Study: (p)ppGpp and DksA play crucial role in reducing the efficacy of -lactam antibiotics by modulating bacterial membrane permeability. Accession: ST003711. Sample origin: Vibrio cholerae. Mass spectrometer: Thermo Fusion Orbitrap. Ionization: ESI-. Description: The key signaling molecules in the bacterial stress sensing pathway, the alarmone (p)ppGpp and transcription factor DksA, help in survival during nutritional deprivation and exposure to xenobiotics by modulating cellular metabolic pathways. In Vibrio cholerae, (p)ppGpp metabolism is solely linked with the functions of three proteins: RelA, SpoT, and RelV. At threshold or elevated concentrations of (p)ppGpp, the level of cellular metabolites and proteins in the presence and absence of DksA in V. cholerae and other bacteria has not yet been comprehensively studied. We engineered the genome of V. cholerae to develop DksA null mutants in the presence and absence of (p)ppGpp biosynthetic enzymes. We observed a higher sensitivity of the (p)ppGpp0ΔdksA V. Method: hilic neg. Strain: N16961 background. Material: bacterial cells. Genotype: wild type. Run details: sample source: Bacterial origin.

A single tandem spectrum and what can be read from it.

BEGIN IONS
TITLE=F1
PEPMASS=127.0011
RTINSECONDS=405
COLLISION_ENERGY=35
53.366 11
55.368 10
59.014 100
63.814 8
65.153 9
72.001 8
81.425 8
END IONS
Tentative composition C3H4NaO4-. This ion alone may not settle the call.
Peaks:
m/z 59.014 C2H3O2-
